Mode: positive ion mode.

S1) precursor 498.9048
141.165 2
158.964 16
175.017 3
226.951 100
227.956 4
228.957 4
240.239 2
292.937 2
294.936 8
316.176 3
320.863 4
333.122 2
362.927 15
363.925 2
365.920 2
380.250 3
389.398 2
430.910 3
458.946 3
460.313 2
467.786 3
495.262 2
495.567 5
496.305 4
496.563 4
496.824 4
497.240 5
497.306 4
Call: Likely inorganic or metal-containing ion. It comes off at 742 s.

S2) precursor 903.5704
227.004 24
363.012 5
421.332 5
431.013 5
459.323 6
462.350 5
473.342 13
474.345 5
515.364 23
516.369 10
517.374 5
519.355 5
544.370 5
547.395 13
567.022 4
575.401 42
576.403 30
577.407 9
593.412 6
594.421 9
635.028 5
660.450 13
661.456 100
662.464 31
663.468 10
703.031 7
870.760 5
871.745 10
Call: Likely formula C55H74N4O7 ([M+H]+, ion C55H75N4O7+). This scan alone may not settle the call. It comes off at 731 s.
Structure candidates for C55H74N4O7 [M+H]+, most likely first: C=Cc1c(C)c2cc3nc(c4c5nc(cc6[nH]c(cc1[nH]2)c(C)c6CC)C(C)=C5C(=O)OC4(O)C(=O)OC)C(CCC(=O)OCC=C(C)CCCC(C)CCCC(C)CCCC(C)C)C3C: 0.09 | CCC1=C(C)C2=NC1=CC1=C(C)C3=C(O)C(O)(C(=O)OC)C(=C4NC(=CC5=NC(=C2)C(C(C)=O)=C5C)C(C)C4CCC(=O)OCC=C(C)CCCC(C)CCCC(C)CCCC(C)C)C3=N1: 0.03 | other: 0.88

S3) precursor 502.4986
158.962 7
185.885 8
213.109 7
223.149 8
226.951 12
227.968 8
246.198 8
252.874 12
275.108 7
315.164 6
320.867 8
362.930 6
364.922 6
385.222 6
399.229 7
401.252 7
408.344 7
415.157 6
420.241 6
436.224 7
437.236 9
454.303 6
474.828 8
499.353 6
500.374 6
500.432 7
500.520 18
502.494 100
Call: Best ion formula, uncertain: C32H65NNaO+. Another ion of the same compound would help confirm this. It comes off at 674 s.

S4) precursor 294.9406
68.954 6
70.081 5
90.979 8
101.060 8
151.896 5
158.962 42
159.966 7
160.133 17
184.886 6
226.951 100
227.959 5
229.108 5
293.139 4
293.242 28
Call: Likely inorganic or metal-containing ion. It comes off at 748 s.

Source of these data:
Organism or sample type: Cyanobacteria
MS platform: maXis
Preparation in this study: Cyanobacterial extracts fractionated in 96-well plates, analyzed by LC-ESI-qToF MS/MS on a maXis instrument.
Method: LC-ESI-qToF MS/MS, maXis
Dataset: Cyanobacteria
